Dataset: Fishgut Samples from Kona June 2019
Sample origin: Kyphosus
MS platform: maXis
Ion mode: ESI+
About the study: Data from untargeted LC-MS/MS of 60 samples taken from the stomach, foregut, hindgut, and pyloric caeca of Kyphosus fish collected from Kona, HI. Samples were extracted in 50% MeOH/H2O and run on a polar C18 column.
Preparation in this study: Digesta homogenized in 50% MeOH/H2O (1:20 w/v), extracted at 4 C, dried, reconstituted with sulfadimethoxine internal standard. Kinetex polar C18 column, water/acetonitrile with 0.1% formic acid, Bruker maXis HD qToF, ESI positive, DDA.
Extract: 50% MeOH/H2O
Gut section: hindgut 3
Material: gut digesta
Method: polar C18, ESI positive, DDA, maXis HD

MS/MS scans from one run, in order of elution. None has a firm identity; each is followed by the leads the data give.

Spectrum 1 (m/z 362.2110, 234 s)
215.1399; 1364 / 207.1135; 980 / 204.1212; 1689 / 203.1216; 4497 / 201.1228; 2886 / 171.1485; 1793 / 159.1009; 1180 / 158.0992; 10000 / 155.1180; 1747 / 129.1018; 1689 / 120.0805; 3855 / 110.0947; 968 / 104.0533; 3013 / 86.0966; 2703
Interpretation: C16H32N3O4S+; most likely C16H31N3O4S as [M+H]+. No structure assigned. Confidence 0.88.
Peaks:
86.0966 C5H12N+
104.0533 C4H10NS+
120.0805 C8H10N+
129.1018 C6H13N2O+
155.1180 C8H15N2O+
158.0992 C8H16NS+
171.1485 C9H19N2O+
201.1228 C9H17N2O3+
203.1216 C9H19N2OS+

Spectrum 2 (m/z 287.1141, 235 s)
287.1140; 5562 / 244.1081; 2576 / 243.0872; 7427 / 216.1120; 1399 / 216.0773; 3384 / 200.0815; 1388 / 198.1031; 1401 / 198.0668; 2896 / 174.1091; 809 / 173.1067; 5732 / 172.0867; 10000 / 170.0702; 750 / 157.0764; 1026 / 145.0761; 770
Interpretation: [M+H]+ of C14H14N4O3, probably 10-(2-hydroxyethyl)-7,8-dimethylbenzo[g]pteridine-2,4-dione, Cc1cc2nc3c(=O)[nH]c(=O)nc-3n(CCO)c2cc1C. Likely class: Pteridines and derivatives. Confidence 0.77.
Peaks:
145.0761 C9H9N2+
157.0764 C10H9N2+
170.0702 C10H8N3+
172.0867 C10H10N3+
173.1067 C11H13N2+
198.0668 C11H8N3O+ (C3H7NO2 lost)
198.1031 C12H12N3+ (C2H3NO3 lost)
200.0815 C11H10N3O+ (C3H5NO2 lost)
216.0773 C11H10N3O2+ (C3H5NO lost)
216.1120 C12H14N3O+ (C2HNO2 lost)
243.0872 C12H11N4O2+ (C2H4O lost)
244.1081 C13H14N3O2+ (HNCO lost)
287.1140 precursor
Candidates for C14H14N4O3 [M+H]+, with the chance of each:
10-(2-hydroxyethyl)-7,8-dimethylbenzo[g]pteridine-2,4-dione, Cc1cc2nc3c(=O)[nH]c(=O)nc-3n(CCO)c2cc1C 0.77
none of these 0.23

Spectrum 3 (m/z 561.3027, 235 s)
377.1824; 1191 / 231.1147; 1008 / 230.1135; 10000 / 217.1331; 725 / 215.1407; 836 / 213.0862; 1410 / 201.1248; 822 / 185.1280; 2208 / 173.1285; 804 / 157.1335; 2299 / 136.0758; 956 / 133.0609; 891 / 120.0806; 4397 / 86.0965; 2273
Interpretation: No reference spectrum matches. No formula scored well. Small ions: 173.1285 C8H17N2O2+, 157.1335 C8H17N2O+, 136.0758 C8H10NO+, 120.0806 C8H10N+, 86.0965 C5H12N+. Commonly read as 120.0806 (phenylalanine immonium), 86.0965 (leucine or isoleucine immonium), though other structures fit.

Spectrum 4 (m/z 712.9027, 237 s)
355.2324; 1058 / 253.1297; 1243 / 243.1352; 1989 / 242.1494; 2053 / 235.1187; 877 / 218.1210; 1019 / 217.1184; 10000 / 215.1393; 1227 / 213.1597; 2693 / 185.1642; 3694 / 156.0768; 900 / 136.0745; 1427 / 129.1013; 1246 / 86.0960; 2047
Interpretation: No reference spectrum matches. No formula scored well. Small ions: 156.0768 C6H10N3O2+, 86.0960 C5H12N+. Commonly read as 86.0960 (leucine or isoleucine immonium), though other structures fit.

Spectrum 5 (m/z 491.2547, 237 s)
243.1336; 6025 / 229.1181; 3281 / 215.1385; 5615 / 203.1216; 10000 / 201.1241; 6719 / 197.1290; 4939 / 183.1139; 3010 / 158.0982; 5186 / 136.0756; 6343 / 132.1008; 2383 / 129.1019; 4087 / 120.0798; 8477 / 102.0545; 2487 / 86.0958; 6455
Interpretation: Composition C21H39N4O7S+; not identified further. This scan alone may not settle the call. Confidence 0.95.
Peaks:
86.0958 C5H12N+
102.0545 C4H8NO2+
120.0798 C8H10N+
129.1019 C6H13N2O+
132.1008 C6H14NO2+
136.0756 C8H10NO+
197.1290 C10H17N2O2+
203.1216 C9H19N2OS+
215.1385 C10H19N2O3+
229.1181 C10H17N2O4+
243.1336 C11H19N2O4+

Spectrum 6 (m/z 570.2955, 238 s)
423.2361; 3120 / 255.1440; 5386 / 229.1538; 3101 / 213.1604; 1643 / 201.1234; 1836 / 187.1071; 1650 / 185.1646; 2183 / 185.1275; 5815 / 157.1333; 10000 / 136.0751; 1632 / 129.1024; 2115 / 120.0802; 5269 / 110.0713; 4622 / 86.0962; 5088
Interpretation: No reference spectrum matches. No formula scored well. Small ions: 157.1333 C8H17N2O+, 136.0751 C8H10NO+, 129.1024 C6H13N2O+, 120.0802 C8H10N+, 110.0713 C5H8N3+, 86.0962 C5H12N+. Commonly read as 136.0751 (tyrosine immonium), 120.0802 (phenylalanine immonium), 110.0713 (histidine immonium), though other structures fit.

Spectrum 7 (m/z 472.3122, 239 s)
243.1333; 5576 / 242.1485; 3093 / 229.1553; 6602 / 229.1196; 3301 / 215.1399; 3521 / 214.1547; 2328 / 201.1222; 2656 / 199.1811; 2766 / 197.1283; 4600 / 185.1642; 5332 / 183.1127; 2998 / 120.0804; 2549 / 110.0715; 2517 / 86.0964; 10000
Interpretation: Tentative composition C22H42N5O6+. This scan alone may not settle the call. Confidence 0.81.
Peaks:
86.0964 C5H12N+
110.0715 C5H8N3+
120.0804 C8H10N+
183.1127 C9H15N2O2+
185.1642 C10H21N2O+
197.1283 C10H17N2O2+
199.1811 C11H23N2O+
214.1547 C10H20N3O2+
229.1553 C11H21N2O3+
243.1333 C11H19N2O4+

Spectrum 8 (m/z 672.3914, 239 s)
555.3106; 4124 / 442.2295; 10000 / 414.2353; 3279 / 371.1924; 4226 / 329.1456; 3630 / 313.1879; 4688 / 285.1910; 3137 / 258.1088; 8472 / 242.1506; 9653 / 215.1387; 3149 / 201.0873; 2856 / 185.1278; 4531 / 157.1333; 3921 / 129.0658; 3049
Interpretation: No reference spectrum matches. No formula scored well. Small ions: 157.1333 C8H17N2O+, 129.0658 C5H9N2O2+.

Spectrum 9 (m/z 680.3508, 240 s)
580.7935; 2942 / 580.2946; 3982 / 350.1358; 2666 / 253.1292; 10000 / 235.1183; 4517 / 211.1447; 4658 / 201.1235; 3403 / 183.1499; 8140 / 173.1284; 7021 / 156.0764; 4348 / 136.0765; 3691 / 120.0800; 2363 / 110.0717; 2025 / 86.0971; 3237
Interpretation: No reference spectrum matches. No formula scored well. Small ions: 173.1284 C8H17N2O2+, 156.0764 C6H10N3O2+.

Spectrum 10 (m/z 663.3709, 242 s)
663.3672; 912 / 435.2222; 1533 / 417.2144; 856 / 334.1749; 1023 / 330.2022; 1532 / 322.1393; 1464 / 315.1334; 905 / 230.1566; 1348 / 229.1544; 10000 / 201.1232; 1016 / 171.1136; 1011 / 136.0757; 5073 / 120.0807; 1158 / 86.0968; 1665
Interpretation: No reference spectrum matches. No formula scored well. Small ions: 136.0757 C8H10NO+, 120.0807 C8H10N+. Commonly read as 136.0757 (tyrosine immonium), though other structures fit.

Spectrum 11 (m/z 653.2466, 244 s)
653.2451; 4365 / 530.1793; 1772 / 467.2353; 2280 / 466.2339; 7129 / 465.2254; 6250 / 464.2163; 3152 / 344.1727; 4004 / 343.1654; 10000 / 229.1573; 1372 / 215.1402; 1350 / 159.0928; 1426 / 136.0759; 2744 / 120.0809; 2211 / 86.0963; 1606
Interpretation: Tentative composition C33H41N4O6S2+. Confidence 0.68.
Peaks:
86.0963 C5H12N+
120.0809 C8H10N+
136.0759 C8H10NO+
229.1573 C14H19N3+•
343.1654 C19H23N2O4+
653.2451 precursor

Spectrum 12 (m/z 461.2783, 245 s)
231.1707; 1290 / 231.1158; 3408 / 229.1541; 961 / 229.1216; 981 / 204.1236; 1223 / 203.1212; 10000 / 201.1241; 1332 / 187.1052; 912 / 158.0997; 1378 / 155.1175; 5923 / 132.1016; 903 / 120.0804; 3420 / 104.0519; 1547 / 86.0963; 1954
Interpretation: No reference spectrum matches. No formula scored well. Small ions: 155.1175 C8H15N2O+, 132.1016 C6H14NO2+, 120.0804 C8H10N+, 86.0963 C5H12N+. Commonly read as 120.0804 (phenylalanine immonium), 86.0963 (leucine or isoleucine immonium), though other structures fit.

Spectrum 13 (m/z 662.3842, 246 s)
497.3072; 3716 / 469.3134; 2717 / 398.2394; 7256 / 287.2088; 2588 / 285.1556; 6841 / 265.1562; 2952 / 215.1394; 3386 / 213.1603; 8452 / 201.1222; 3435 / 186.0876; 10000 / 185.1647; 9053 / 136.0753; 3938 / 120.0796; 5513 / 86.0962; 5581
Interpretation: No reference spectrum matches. No formula scored well. Small ions: 136.0753 C8H10NO+, 86.0962 C5H12N+. Commonly read as 136.0753 (tyrosine immonium), 86.0962 (leucine or isoleucine immonium), though other structures fit.

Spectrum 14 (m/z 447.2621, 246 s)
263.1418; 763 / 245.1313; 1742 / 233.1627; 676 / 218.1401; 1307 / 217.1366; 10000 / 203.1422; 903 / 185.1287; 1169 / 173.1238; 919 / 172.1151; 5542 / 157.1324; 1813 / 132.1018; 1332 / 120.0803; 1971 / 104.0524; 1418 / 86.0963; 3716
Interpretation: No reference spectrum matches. No formula scored well. Small ions: 132.1018 C6H14NO2+, 120.0803 C8H10N+, 86.0963 C5H12N+. Commonly read as 120.0803 (phenylalanine immonium), 86.0963 (leucine or isoleucine immonium), though other structures fit.

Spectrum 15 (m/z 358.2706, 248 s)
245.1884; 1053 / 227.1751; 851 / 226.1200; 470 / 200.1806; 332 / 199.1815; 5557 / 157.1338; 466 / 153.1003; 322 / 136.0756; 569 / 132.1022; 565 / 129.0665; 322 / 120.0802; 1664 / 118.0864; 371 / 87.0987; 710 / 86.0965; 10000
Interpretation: C18H36N3O4+; most likely C18H35N3O4 as [M+H]+. No structure assigned. Confidence 0.96.
Peaks:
86.0965 C5H12N+
120.0802 C8H10N+
132.1022 C6H14NO2+
136.0756 C8H10NO+
157.1338 C8H17N2O+
227.1751 C12H23N2O2+
245.1884 C15H23N3+•
Candidates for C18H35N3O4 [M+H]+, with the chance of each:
Leu-leu-leu, CC(C)CC(N)C(=O)NC(CC(C)C)C(=O)NC(CC(C)C)C(=O)O 0.15
Ile-Ile-Ile, CCC(C)C(N)C(=O)NC(C(=O)NC(C(=O)O)C(C)CC)C(C)CC 0.04
none of these 0.81

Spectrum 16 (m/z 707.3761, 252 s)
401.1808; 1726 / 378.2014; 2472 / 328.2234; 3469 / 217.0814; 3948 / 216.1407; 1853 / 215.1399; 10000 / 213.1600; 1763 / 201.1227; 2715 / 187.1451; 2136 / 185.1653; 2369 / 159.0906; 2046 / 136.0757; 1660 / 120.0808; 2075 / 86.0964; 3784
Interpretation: Tentative composition C37H51N6O8+. Confidence 0.52.
Peaks:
86.0964 C5H12N+
120.0808 C8H10N+
136.0757 C8H10NO+
159.0906 C10H11N2+
185.1653 C10H21N2O+
201.1227 C9H17N2O3+
213.1600 C11H21N2O2+
217.0814 C8H13N2O5+
328.2234 C16H30N3O4+
378.2014 C19H28N3O5+
401.1808 C20H25N4O5+

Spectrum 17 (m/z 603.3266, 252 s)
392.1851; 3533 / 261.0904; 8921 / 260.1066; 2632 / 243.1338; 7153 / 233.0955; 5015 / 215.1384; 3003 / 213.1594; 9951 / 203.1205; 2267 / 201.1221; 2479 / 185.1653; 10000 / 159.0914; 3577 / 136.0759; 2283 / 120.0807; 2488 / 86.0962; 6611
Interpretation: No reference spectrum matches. No formula scored well. Small ions: 159.0914 C10H11N2+, 136.0759 C8H10NO+, 120.0807 C8H10N+, 86.0962 C5H12N+. Commonly read as 159.0914 (tryptophan immonium), 136.0759 (tyrosine immonium), 120.0807 (phenylalanine immonium), though other structures fit.

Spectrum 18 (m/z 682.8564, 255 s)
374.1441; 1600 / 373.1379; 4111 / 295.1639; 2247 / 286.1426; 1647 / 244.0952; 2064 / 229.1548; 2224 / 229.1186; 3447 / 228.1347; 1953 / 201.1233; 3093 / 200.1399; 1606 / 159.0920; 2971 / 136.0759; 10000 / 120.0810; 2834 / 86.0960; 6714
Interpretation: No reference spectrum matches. No formula scored well. Small ions: 136.0759 C8H10NO+, 120.0810 C8H10N+, 86.0960 C5H12N+. Commonly read as 136.0759 (tyrosine immonium), 120.0810 (phenylalanine immonium), 86.0960 (leucine or isoleucine immonium), though other structures fit.

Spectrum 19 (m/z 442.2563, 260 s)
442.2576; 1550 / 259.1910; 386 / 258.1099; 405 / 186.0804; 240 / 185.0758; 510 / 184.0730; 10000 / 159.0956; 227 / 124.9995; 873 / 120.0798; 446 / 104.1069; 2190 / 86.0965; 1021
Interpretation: Tentatively the lipid LPC 11:0;O (C19H40NO8P, [M+H]+). Confidence 0.62.
Peaks:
86.0965 C5H12N+
104.1069 C5H14NO+
120.0798 C8H10N+
124.9995 C2H6O4P+
184.0730 C5H15NO4P+
258.1099 C8H21NO6P+
442.2576 precursor

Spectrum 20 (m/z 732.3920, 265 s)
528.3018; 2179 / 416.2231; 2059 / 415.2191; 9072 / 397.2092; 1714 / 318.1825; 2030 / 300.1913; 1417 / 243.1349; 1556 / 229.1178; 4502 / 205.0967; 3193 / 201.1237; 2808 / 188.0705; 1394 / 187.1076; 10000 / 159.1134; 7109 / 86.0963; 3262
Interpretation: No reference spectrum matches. No formula scored well. Small ions: 86.0963 C5H12N+. Commonly read as 86.0963 (leucine or isoleucine immonium), though other structures fit.

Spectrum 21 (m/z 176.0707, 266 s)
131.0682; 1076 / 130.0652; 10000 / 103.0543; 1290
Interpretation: [M+H]+ of C10H9NO2, probably Indole-3-acetic acid, O=C(O)Cc1c[nH]c2ccccc12. Likely class: Indoles and derivatives. Confidence 0.71.
Peaks:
103.0543 C8H7+ (C2H3NO2 lost)
130.0652 C9H8N+ indolylmethyl (quinolinium)
Candidates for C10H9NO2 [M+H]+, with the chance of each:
Indole-3-acetic acid, O=C(O)Cc1c[nH]c2ccccc12 0.71
none of these 0.29

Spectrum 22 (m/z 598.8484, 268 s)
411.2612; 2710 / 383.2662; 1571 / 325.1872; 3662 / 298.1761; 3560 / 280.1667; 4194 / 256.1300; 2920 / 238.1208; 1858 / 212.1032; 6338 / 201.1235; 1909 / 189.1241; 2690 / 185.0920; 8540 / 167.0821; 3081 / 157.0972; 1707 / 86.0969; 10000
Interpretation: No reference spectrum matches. No formula scored well. Small ions: 157.0972 C7H13N2O2+.

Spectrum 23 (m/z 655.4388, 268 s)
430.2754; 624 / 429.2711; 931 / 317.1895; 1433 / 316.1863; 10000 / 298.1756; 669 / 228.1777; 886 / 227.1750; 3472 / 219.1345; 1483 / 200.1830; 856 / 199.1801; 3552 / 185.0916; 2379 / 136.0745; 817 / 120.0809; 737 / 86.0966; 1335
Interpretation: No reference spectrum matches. No formula scored well. Small ions: 120.0809 C8H10N+, 86.0966 C5H12N+.

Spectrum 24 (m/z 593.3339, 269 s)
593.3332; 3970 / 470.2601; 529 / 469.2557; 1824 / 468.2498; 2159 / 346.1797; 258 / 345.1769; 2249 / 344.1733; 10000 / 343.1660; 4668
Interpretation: C33H45N4O6+; most likely C33H44N4O6 as [M+H]+. No structure assigned. Likely class: Tetrapyrroles and derivatives. Confidence 0.74.
Peaks:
344.1733 C19H24N2O4+•
468.2498 C26H34N3O5+
469.2557 C26H35N3O5+•
593.3332 precursor
Candidates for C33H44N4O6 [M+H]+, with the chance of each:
CCC1=C(C)C(Cc2[nH]c(C=C3N=C(CC4NC(=O)C(C)C4CC)C(C)=C3CCC(=O)O)c(CCC(=O)O)c2C)NC1=O (in silico) 0.16
none of these 0.84

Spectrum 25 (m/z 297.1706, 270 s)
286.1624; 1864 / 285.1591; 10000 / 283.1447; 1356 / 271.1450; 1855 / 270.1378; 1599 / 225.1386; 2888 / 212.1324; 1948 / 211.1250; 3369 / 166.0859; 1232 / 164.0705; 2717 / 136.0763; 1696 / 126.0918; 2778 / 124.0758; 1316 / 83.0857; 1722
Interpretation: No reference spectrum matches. No formula scored well. Small ions: 124.0758 C7H10NO+, 83.0857 C6H11+.

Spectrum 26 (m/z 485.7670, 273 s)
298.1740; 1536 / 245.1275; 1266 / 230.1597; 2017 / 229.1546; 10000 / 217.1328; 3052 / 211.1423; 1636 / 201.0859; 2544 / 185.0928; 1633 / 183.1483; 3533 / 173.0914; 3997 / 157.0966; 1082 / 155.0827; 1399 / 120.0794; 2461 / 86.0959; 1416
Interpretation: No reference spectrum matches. No formula scored well. Small ions: 173.0914 C7H13N2O3+, 157.0966 C7H13N2O2+, 86.0959 C5H12N+.

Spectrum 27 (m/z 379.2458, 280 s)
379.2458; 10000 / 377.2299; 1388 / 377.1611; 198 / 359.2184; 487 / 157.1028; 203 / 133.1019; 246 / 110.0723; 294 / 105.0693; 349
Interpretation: Tentative composition C20H36NaO5+. This scan alone may not settle the call.

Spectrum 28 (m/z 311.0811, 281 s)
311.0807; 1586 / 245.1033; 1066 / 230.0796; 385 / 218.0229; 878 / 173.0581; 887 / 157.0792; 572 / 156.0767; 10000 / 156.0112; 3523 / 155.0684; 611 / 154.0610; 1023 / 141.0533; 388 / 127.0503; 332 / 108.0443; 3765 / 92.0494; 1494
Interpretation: [M+H]+ of C12H14N4O4S, probably Sulfadimethoxine, COc1cc(NS(=O)(=O)c2ccc(N)cc2)nc(OC)n1. Confidence 0.79.
Peaks:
92.0494 C6H6N+ (piece *c1ccc(N)cc1)
108.0443 C6H6NO+
154.0610 C6H8N3O2+ (piece *Nc1cc(OC)nc(OC)n1)
156.0112 C6H6NO2S+ (piece *S(=O)(=O)c1ccc(N)cc1)
156.0767 C6H10N3O2+ (piece *Nc1cc(OC)nc(OC)n1)
218.0229 C6H8N3O4S+ (piece *S(=O)(=O)Nc1cc(OC)nc(OC)n1)
245.1033 C12H13N4O2+ (H2O2S lost)
311.0807 precursor
Candidates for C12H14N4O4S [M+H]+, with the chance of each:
Sulfadimethoxine, COc1cc(NS(=O)(=O)c2ccc(N)cc2)nc(OC)n1 0.79
sulphamoprine, COc1cc(OC)nc(NS(=O)(=O)c2ccc(N)cc2)n1 0.09
Sulfadoxine, COc1ncnc(NS(=O)(=O)c2ccc(N)cc2)c1OC 0.05
none of these 0.07

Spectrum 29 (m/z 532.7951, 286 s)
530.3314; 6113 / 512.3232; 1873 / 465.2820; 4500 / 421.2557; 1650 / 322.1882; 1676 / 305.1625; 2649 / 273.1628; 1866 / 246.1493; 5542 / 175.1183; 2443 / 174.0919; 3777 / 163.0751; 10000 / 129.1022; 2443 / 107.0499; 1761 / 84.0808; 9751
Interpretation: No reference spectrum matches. No formula scored well. Small ions: 129.1022 C6H13N2O+, 84.0808 C5H10N+. Commonly read as 84.0808 (lysine or pipecolate immonium), though other structures fit.
